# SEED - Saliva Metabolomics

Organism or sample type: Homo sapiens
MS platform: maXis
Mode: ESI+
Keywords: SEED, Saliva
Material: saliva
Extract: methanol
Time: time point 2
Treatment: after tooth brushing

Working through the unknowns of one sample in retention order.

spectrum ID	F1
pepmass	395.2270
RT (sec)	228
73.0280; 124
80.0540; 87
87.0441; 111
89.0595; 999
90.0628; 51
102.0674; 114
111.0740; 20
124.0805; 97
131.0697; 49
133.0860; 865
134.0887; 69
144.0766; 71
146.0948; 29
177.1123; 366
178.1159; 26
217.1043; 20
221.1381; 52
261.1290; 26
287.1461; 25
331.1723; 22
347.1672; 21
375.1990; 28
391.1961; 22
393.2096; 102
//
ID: Reads as magnesium adduct ion (MgC18H33N3O5+).

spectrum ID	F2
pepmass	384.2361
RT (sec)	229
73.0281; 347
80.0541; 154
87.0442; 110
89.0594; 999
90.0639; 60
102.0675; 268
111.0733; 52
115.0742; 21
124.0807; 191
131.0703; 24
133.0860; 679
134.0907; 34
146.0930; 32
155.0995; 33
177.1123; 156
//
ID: Small ions: 89.0594 C4H9O2+, 87.0442 C4H7O2+, 73.0281 C3H5O2+.

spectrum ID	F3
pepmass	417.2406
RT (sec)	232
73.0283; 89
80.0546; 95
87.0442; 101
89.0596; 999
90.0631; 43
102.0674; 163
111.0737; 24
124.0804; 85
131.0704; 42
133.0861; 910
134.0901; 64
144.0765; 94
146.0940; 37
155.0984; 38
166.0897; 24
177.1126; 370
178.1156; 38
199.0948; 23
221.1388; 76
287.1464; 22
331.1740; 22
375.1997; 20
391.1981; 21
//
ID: Reads as magnesium adduct ion (MgC13H37N4O9+).

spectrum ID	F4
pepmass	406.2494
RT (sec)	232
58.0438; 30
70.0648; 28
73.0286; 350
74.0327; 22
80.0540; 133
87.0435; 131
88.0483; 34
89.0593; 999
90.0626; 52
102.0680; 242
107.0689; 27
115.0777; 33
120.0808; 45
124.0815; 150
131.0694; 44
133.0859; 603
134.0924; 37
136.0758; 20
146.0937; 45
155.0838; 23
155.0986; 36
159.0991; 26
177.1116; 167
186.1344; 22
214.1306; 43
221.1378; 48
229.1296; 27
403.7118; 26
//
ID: Small ions: 89.0593 C4H9O2+, 87.0435 C4H7O2+, 73.0286 C3H5O2+.

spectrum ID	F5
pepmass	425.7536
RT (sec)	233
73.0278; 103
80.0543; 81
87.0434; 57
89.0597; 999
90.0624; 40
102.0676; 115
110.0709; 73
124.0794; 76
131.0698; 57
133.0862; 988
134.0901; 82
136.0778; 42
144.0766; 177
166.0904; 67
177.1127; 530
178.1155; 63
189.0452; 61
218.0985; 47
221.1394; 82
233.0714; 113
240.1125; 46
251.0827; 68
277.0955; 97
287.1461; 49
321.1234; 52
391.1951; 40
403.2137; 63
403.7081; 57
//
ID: Small ions: 144.0766 C5H10N3O2+, 110.0709 C5H8N3+, 89.0597 C4H9O2+, 87.0434 C4H7O2+, 73.0278 C3H5O2+.

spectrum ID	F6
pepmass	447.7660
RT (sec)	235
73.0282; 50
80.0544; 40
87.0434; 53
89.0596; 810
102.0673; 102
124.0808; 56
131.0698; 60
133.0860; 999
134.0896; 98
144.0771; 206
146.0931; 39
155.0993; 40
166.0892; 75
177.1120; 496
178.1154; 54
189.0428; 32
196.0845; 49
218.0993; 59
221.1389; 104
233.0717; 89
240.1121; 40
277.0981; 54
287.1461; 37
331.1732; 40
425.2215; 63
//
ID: Small ions: 89.0596 C4H9O2+, 87.0434 C4H7O2+, 73.0282 C3H5O2+.

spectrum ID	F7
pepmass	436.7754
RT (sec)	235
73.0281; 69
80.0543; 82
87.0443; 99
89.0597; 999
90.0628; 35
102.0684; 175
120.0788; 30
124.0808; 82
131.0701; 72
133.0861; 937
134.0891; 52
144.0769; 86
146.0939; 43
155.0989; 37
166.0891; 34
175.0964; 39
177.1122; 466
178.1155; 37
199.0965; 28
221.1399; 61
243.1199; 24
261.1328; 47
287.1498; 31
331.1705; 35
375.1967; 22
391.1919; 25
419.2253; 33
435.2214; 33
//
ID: Small ions: 144.0769 C5H10N3O2+, 89.0597 C4H9O2+, 87.0443 C4H7O2+, 73.0281 C3H5O2+.

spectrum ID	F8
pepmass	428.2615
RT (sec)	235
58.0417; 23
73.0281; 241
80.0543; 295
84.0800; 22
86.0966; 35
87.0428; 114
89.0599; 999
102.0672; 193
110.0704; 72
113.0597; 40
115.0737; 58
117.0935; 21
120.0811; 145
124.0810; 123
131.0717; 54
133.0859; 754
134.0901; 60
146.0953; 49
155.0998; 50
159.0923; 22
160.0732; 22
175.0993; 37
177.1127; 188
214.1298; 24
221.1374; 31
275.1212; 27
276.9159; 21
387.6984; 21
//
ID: Small ions: 120.0811 C8H10N+, 89.0599 C4H9O2+, 73.0281 C3H5O2+.

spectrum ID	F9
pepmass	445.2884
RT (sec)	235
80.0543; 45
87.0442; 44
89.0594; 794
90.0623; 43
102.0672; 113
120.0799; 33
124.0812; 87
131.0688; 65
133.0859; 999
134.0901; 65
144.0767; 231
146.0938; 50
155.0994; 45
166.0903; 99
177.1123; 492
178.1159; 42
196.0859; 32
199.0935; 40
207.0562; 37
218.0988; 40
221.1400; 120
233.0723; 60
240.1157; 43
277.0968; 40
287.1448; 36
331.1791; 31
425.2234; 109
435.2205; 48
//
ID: Small ions: 144.0767 C5H10N3O2+, 89.0594 C4H9O2+.

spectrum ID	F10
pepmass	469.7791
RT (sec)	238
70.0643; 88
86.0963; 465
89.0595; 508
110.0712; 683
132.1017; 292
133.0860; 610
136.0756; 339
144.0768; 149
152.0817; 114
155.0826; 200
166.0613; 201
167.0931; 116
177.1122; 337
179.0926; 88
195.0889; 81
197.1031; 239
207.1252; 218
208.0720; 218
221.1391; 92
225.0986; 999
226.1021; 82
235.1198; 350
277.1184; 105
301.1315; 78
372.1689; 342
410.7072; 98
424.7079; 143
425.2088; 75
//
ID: Small ions: 152.0817 C7H10N3O+, 144.0768 C5H10N3O2+, 110.0712 C5H8N3+, 89.0595 C4H9O2+, 86.0963 C5H12N+.

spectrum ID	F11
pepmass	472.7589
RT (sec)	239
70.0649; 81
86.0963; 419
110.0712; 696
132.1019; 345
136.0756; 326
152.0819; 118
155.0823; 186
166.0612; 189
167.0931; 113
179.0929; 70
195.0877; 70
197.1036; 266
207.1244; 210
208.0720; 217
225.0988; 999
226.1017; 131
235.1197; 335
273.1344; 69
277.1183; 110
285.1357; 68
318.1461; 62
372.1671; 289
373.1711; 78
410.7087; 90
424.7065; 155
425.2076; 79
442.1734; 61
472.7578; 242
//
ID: Small ions: 152.0819 C7H10N3O+, 132.1019 C6H14NO2+, 110.0712 C5H8N3+, 86.0963 C5H12N+, 70.0649 C4H8N+.

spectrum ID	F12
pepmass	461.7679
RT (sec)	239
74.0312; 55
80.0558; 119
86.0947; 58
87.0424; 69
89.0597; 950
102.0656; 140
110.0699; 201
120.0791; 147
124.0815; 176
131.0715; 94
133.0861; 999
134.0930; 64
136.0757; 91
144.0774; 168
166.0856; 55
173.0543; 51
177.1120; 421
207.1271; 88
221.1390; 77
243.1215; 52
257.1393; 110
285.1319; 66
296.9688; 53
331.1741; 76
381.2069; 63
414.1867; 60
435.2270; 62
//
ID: Small ions: 136.0757 C8H10NO+, 102.0656 C3H8N3O+, 89.0597 C4H9O2+.

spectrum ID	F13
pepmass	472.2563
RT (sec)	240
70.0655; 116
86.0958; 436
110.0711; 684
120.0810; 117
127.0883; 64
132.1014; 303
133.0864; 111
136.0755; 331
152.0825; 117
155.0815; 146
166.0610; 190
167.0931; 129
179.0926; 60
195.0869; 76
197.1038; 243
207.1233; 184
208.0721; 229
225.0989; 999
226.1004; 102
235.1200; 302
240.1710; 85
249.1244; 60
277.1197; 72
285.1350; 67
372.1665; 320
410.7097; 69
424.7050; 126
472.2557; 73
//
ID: Small ions: 155.0815 C7H11N2O2+, 120.0810 C8H10N+, 110.0711 C5H8N3+, 86.0958 C5H12N+, 70.0655 C4H8N+. Formula candidates: C24H34N5O5+ (score 0.10, explains 93%).

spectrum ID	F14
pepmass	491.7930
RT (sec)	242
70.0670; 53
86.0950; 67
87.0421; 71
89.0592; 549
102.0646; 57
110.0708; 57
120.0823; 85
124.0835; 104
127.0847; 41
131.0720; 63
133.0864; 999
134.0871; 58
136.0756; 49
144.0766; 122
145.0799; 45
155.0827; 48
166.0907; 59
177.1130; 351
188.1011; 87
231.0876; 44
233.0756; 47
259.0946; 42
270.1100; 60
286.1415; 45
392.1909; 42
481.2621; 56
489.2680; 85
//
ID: Small ions: 144.0766 C5H10N3O2+, 110.0708 C5H8N3+, 89.0592 C4H9O2+.

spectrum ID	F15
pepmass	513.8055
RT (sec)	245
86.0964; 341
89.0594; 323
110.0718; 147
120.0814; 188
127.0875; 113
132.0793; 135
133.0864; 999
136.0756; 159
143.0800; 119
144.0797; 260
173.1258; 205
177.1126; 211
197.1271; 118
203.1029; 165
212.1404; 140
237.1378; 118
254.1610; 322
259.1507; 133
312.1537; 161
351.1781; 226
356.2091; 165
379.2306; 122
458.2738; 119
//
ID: Small ions: 120.0814 C8H10N+, 89.0594 C4H9O2+, 86.0964 C5H12N+.

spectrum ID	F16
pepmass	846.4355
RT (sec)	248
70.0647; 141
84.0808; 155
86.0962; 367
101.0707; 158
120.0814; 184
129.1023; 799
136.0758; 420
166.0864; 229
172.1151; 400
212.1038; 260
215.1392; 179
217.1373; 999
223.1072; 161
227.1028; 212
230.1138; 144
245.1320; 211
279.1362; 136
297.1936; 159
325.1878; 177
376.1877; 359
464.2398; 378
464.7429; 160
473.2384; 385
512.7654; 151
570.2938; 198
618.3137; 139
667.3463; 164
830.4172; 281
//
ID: Small ions: 136.0758 C8H10NO+, 129.1023 C6H13N2O+, 120.0814 C8H10N+, 101.0707 C4H9N2O+, 86.0962 C5H12N+, 84.0808 C5H10N+, 70.0647 C4H8N+.

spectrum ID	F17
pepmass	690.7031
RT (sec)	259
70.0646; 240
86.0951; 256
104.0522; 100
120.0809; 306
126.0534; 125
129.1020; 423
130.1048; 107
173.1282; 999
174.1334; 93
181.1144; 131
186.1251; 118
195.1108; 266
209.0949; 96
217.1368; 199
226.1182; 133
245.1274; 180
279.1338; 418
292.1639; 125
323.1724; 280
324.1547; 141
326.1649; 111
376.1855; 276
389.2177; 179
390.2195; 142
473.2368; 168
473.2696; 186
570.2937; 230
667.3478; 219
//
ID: Small ions: 120.0809 C8H10N+, 70.0646 C4H8N+.

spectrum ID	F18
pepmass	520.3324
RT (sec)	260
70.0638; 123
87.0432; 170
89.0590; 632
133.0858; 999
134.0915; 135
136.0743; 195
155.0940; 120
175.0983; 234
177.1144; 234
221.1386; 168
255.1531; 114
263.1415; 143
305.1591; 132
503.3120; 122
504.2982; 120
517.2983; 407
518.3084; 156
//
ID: The ion is C22H50NO12+. Class: Organooxygen compounds. A better scan would help confirm this.
Peak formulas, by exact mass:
- 87.0432: C4H7O2+
- 89.0590: C4H9O2+
- 175.0983: C11H13NO+•
- 221.1386: C10H21O5+

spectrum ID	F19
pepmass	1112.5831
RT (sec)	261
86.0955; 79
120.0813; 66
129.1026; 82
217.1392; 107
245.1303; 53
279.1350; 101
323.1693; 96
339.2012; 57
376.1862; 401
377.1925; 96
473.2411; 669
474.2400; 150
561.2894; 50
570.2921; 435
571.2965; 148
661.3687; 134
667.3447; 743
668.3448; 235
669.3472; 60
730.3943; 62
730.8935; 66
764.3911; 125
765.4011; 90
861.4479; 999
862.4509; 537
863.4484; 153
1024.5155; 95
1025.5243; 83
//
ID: Small ions: 129.1026 C6H13N2O+, 120.0813 C8H10N+.
